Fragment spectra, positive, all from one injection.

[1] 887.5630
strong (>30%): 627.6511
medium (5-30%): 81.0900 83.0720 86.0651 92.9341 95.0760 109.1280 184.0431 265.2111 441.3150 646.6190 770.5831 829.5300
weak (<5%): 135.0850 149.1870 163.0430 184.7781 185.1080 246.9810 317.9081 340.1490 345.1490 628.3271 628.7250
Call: Tentative composition C47H84O13P+. This ion alone may not settle the call. Much of the strong signal is not assigned to this ion. tR 23.9 min.

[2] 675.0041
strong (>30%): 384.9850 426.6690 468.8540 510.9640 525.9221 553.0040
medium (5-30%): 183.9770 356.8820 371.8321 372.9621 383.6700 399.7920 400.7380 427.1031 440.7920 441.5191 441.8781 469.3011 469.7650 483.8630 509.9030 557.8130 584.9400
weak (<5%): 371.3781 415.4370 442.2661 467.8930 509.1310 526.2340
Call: Likely inorganic or metal-containing ion. tR 23.8 min.

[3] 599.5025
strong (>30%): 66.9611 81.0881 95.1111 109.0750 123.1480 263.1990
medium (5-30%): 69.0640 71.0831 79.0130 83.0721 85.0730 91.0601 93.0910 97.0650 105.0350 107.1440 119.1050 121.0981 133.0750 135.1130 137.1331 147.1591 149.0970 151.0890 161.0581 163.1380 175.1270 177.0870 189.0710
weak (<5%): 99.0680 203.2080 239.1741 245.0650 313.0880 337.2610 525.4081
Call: Formula: undetermined. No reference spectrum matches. tR 23.9 min.

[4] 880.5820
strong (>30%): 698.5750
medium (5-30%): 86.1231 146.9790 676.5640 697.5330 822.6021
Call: Probably PC 42:8, C50H84NO8P, as [M+Na]+. A better scan would help confirm this. tR 23.9 min.

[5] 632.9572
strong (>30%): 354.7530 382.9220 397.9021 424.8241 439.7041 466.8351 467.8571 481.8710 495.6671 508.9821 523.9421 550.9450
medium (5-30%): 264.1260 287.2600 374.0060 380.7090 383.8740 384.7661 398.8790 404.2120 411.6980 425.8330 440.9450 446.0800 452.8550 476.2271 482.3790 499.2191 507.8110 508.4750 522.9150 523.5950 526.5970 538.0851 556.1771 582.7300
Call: Likely inorganic or metal-containing ion. tR 23.8 min.

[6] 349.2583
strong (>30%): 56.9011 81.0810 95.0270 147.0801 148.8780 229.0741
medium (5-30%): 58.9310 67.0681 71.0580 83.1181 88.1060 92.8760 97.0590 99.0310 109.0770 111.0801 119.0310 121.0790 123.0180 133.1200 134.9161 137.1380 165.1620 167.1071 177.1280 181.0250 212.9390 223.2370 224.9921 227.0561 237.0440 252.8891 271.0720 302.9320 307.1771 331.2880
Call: Formula: undetermined. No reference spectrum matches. tR 23.8 min.

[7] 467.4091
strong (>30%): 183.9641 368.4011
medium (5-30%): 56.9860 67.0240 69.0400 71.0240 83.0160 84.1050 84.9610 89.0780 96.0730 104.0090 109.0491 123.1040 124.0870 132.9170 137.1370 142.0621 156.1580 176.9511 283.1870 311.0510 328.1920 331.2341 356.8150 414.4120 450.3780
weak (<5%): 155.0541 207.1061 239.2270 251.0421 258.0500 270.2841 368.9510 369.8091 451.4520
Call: Formula: undetermined. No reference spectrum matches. tR 23.8 min.

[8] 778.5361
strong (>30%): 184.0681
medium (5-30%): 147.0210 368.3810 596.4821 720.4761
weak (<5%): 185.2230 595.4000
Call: Ion formula C42H78NNaO8P+; adduct and structure open. A better scan would help confirm this. Much of the strong signal is not assigned to this ion. tR 23.8 min.

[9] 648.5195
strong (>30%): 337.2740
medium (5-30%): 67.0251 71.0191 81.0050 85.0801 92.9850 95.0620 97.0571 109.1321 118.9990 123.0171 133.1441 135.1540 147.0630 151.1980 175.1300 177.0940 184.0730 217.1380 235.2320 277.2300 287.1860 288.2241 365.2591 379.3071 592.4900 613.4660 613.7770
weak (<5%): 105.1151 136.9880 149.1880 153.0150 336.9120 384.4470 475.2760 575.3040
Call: Tentative composition C39H70NO6+. tR 23.8 min.

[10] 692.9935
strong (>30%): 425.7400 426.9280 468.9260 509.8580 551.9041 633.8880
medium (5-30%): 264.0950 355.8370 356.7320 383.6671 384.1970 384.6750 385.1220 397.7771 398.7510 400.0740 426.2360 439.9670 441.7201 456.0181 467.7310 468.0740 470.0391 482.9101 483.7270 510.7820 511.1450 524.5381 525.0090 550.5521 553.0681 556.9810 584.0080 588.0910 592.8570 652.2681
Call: Likely inorganic or metal-containing ion. tR 23.9 min.

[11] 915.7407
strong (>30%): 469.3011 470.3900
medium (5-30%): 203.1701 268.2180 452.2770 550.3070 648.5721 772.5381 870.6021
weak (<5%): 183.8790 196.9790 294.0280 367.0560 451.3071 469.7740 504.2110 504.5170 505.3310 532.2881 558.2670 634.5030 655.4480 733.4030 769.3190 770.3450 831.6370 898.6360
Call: Tentative composition C58H100NaO6+. This ion alone may not settle the call. Much of the strong signal is not assigned to this ion. tR 24.0 min.

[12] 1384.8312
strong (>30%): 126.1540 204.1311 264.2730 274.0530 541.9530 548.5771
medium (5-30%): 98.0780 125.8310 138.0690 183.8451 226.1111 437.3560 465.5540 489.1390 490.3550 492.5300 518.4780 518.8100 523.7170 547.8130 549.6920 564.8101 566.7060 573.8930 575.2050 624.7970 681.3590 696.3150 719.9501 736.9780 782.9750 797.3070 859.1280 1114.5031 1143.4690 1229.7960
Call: Likely formula C67H121N3O26 ([M+H]+, ion C67H122N3O26+). Much of the strong signal is not assigned to this ion. tR 24.0 min.

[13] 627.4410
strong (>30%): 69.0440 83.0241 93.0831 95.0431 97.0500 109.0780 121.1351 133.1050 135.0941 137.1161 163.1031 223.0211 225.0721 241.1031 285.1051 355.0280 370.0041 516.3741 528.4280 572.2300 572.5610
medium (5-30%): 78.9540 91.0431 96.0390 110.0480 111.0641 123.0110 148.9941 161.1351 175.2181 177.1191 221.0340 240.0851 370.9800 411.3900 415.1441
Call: Formula: undetermined. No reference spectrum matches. tR 23.8 min.

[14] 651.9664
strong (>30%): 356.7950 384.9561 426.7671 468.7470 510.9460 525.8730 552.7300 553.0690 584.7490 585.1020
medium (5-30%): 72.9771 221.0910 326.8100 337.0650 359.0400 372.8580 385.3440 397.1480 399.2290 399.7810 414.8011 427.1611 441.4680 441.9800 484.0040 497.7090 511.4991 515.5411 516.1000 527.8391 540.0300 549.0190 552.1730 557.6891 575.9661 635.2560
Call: Likely inorganic or metal-containing ion. tR 23.8 min.

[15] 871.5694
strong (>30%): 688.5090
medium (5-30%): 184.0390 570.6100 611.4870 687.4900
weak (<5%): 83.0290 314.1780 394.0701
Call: Tentative composition C47H84O12P+. tR 23.8 min.

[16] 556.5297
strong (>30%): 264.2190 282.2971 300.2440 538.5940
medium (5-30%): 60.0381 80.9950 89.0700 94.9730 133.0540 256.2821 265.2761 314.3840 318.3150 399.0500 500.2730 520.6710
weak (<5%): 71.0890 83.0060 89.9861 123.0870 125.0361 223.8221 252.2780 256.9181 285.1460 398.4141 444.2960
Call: Tentative composition C34H70NO4+. Much of the strong signal is not assigned to this ion. tR 24.0 min.

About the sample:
Sample origin: Homo sapiens
Acquired on: Orbitrap Eclipse
Preparation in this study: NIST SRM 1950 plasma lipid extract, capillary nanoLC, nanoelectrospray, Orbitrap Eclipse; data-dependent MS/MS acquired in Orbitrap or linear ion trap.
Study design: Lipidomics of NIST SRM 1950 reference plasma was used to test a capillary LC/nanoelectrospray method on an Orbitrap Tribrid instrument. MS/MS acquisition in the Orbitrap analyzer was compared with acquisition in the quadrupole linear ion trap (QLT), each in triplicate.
Method: MS/MS in quadrupole linear ion trap
Material: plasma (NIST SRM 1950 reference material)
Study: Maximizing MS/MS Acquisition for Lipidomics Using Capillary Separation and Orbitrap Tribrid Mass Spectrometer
